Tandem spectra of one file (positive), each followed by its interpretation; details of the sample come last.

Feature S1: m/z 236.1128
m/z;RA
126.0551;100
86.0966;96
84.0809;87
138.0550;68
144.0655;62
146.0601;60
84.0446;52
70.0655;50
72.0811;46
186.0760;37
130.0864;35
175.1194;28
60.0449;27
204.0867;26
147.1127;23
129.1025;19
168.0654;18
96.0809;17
Mass differences fit CH4O to 204.0867. Tentatively Methyl 2-acetamido-2-deoxy-glucopyranoside, COC1OC(CO)C(O)C(O)C1NC(C)=O or a related isomer (C9H17NO6, [M+H]+). Class: Organooxygen compounds. Estimated probability 0.68. It comes off at 22 s.
Ranked candidates for C9H17NO6 [M+H]+: Methyl 2-acetamido-2-deoxy-glucopyranoside, COC1OC(CO)C(O)C(O)C1NC(C)=O 0.20; COC1C(O)C(CO)OC(O)C1NC(C)=O 0.03; not listed 0.77

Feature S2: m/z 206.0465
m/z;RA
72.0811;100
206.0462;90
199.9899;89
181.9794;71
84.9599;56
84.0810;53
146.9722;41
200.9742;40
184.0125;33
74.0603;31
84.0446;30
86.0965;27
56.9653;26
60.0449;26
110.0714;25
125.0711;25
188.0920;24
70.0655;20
Mass differences fit C3H9N to 146.9722. Ion formula probably C5H13NNaO4S+. The call may need more than this one scan. Estimated probability 0.67. It comes off at 19 s.
Ranked candidates: choline sulfate, C[N+](C)(C)CCOS(=O)(=O)[O-] as [M+Na]+ 0.36; (2-hydroxy-2-sulfoethyl)-trimethylazanium, C[N+](C)(C)CC(O)S(=O)(=O)O as [M+Na]+ 0.03; not listed 0.61

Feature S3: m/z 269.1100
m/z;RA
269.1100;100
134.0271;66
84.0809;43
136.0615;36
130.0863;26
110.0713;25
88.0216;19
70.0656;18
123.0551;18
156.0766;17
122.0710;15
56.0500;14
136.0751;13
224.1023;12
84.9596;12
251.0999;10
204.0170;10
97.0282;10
Mass differences fit H2O to 251.0999. Ion C10H18N2NaO5+, likely [M+Na]+ of C10H18N2O5; structure open. Class: Carboxylic acids and derivatives. Another ion of the same compound would help confirm this. Estimated probability 0.88. It comes off at 19 s.

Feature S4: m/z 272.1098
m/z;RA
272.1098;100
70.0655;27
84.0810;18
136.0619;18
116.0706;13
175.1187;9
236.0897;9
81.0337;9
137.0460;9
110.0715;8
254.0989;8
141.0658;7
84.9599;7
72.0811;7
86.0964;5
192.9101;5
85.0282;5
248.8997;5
Mass differences fit H2O to 254.0989, 2 H2O to 236.0897. Ion C10H19NNaO6+, likely [M+Na]+ of C10H19NO6; structure open. Another ion of the same compound would help confirm this. Estimated probability 0.84. It comes off at 20 s.

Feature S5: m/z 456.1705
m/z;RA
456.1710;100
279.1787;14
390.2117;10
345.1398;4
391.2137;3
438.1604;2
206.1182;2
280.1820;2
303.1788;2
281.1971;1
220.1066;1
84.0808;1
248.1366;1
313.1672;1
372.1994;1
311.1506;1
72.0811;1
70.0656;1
Mass differences fit H2O to 438.1604. Ion C17H31N5NaO4S2+, likely [M+Na]+ of C17H31N5O4S2; structure open. Another ion of the same compound would help confirm this. Estimated probability 0.79. It comes off at 26 s.

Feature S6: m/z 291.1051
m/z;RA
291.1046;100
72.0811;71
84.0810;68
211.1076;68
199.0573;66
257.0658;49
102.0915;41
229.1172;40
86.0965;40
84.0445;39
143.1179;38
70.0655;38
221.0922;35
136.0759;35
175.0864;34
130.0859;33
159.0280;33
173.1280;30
By mass alone: 86.0965 C5H12N+, 84.0810 C5H10N+, 72.0811 C4H10N+. It comes off at 23 s.

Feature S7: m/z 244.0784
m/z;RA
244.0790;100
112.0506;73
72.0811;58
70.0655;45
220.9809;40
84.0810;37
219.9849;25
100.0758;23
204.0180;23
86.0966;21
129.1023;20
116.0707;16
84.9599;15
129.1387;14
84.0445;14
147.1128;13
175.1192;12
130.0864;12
Assigned ions: 100.0758 C5H10NO+, 84.0810 C5H10N+, 72.0811 C4H10N+, 70.0655 C4H8N+. Tentatively N-acetylglucosamine, CC(=O)NC1C(O)OC(CO)C(O)C1O or a related isomer (C8H15NO6, [M+Na]+). Estimated probability 0.56. It comes off at 18 s.
Ranked candidates for C8H15NO6 [M+Na]+: N-acetylglucosamine, CC(=O)NC1C(O)OC(CO)C(O)C1O 0.34; CN(C=O)C1C(O)OC(CO)C(O)C1O 0.24; N-Acetyl-D-Mannosamine, CC(=O)NC(C=O)C(O)C(O)C(O)CO 0.09; not listed 0.33

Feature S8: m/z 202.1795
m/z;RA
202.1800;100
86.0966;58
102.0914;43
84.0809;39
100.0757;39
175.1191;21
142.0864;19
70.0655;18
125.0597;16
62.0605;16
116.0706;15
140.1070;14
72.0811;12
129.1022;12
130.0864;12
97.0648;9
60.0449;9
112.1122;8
Ion C11H24NO2+, likely [M+H]+ of C11H23NO2; structure open. Estimated probability 0.81. It comes off at 22 s.

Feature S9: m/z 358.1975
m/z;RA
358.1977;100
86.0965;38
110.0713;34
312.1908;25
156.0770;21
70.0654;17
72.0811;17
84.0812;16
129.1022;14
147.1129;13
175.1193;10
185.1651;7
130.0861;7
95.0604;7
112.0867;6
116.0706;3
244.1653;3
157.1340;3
Mass differences fit CH2O2 to 312.1908. Peaks explained: 312.1908 C15H26N3O4+, 156.0770 C6H10N3O2+, 110.0713 C5H8N3+, 86.0965 C5H12N+, 72.0811 C4H10N+, 70.0654 C4H8N+. Ion C16H28N3O6+, likely [M+H]+ of C16H27N3O6; structure open. Estimated probability 0.87. It comes off at 25 s.

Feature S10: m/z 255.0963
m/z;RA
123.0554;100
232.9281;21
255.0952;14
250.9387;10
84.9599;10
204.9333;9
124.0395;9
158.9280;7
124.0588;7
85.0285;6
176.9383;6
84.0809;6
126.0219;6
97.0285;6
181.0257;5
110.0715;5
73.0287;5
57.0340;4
Mass differences fit C5H8O4 to 123.0554. Main product ions: 124.0395 C6H6NO2+, 123.0554 C6H7N2O+. [M]+ of C11H15N2O5, probably Nicotinamide riboside, NC(=O)c1ccc[n+](C2OC(CO)C(O)C2O)c1. Class: Organooxygen compounds. Estimated probability 0.83. It comes off at 19 s.
Ranked candidates for C11H15N2O5 [M]+: Nicotinamide riboside, NC(=O)c1ccc[n+](C2OC(CO)C(O)C2O)c1 0.83; not listed 0.17

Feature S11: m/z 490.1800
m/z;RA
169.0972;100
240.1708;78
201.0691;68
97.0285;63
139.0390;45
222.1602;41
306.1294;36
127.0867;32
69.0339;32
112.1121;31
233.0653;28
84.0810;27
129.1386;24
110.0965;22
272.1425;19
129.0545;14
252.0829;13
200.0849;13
By mass alone: 112.1121 C7H14N+, 84.0810 C5H10N+, 69.0339 C4H5O+. It comes off at 21 s.

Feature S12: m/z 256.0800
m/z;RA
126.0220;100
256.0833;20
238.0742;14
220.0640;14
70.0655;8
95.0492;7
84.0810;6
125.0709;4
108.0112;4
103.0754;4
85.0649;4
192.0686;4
Ion formula probably C11H14NO6+. A better scan would help confirm this. Much of the strong signal is not assigned to this ion. It comes off at 23 s.

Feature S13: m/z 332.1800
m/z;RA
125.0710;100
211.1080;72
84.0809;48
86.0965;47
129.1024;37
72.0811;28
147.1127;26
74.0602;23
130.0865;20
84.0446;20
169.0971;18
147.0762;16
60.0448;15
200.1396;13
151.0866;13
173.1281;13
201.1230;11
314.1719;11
Mass differences fit C5H8O4 to 200.1396, C8H13NO5 to 129.1024. Ion C14H26N3O6+, likely [M+H]+ of C14H25N3O6; structure open. Estimated probability 0.70. It comes off at 26 s.

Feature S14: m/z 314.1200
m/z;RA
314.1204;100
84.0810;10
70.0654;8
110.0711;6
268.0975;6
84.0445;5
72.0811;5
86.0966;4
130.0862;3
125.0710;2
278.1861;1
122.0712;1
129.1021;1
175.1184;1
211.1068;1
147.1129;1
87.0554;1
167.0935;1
Ion formula probably C12H21NNaO7+. Another ion of the same compound would help confirm this. Estimated probability 0.65. It comes off at 27 s.

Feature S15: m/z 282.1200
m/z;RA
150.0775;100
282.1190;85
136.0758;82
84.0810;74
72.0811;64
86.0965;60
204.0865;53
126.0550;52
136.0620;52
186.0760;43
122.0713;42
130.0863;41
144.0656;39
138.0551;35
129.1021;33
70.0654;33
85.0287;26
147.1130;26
Mass differences fit C5H8O4 to 150.0775, C6H10O4 to 136.0620. Ion formula probably C11H16N5O4+. A better scan would help confirm this. Estimated probability 0.79. It comes off at 21 s.

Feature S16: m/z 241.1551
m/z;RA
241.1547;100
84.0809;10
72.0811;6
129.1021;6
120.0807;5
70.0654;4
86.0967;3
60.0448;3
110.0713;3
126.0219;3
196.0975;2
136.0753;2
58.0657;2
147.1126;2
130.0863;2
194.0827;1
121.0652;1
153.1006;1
Mass differences fit C2H7N to 196.0975. Ion formula probably C12H21N2O3+. Estimated probability 0.72. It comes off at 25 s.

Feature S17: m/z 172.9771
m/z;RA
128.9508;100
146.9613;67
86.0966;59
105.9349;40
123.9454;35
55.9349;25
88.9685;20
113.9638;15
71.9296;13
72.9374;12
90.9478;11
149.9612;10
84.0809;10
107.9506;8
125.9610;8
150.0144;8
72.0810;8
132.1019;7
Reads as inorganic or metal-containing ion. Estimated probability 0.80. It comes off at 24 s.

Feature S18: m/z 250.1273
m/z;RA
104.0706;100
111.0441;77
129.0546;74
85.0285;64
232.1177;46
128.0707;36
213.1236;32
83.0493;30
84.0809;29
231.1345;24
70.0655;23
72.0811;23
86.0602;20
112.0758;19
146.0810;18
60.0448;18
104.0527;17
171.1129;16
Mass differences fit H2O to 232.1177, C6H10O4 to 104.0706. Ion C10H20NO6+, likely [M+H]+ of C10H19NO6; structure open. A better scan would help confirm this. Estimated probability 0.85. It comes off at 21 s.
Ranked candidates for C10H19NO6 [M+H]+: Conagenin, CC(O)C(C)C(O)C(=O)NC(C)(CO)C(=O)O 0.27; not listed 0.73

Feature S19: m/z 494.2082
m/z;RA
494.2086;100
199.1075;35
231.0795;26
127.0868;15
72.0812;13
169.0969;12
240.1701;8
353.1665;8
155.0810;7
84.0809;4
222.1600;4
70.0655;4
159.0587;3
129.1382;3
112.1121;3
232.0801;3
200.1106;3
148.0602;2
By mass alone: 84.0809 C5H10N+, 72.0812 C4H10N+, 70.0655 C4H8N+. It comes off at 25 s.

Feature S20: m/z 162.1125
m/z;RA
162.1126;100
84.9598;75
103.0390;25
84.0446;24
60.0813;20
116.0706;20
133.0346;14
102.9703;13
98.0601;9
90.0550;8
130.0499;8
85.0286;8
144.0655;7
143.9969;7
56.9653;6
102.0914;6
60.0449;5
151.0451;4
Mass differences fit C2H6O to 116.0706, C3H9N to 103.0390. Ion formula probably C7H16NO3+. Estimated probability 0.84. It comes off at 18 s.

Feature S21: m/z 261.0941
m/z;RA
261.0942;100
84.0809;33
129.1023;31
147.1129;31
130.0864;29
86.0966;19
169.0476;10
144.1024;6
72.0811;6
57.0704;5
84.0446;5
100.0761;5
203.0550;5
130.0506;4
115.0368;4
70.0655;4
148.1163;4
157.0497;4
Mass differences fit C6H10O4 to 115.0368. By mass alone: 86.0966 C5H12N+, 84.0809 C5H10N+, 57.0704 C4H9+. It comes off at 20 s.

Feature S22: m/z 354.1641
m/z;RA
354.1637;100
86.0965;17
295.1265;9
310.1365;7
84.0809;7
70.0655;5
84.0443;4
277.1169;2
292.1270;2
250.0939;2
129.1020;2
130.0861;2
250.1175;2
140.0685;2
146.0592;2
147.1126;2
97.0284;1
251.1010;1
Ion C14H25N3NaO6+, likely [M+Na]+ of C14H25N3O6; structure open. Another ion of the same compound would help confirm this. Estimated probability 0.78. It comes off at 24 s.

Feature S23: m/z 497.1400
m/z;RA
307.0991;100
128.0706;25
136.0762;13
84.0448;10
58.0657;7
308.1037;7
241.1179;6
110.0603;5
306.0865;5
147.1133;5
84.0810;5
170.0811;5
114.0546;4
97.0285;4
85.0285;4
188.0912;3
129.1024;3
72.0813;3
By mass alone: 136.0762 C8H10NO+, 84.0448 C4H6NO+, 58.0657 C3H8N+. Tentative formulas, best first: C21H25N2O12+ (score 0.31, explains 100%). It comes off at 21 s.

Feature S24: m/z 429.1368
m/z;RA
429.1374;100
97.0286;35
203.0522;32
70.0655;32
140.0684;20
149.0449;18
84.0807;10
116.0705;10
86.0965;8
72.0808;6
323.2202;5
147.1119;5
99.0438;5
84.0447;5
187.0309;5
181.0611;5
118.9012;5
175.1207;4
By mass alone: 116.0705 C5H10NO2+, 84.0807 C5H10N+, 70.0655 C4H8N+. Tentative formulas, best first: C15H21N6O9+ (score 0.12, explains 92%). It comes off at 26 s.

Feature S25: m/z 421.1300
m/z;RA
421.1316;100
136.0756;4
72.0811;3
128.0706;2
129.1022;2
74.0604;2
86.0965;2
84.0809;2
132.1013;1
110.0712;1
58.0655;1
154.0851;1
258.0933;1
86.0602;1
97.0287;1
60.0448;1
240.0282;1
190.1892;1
By mass alone: 86.0965 C5H12N+, 74.0604 C3H8NO+, 72.0811 C4H10N+. It comes off at 23 s.

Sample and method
Species: Mus musculus
Acquired on: Q Exactive
Preparation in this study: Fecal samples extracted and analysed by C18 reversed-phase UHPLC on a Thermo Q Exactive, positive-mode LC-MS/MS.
Run details: method: C18 RP UHPLC, Q Exactive, positive mode; medium: high-fat diet; latitude and longitude as deposited: 42.06 N, 87.67 W; time: day 4 of sleep disruption; treatment: control (no sleep disruption); material: feces; strain: C57BL/6N
Project: ONR MouseStudy
Tags: Sleep Disruption
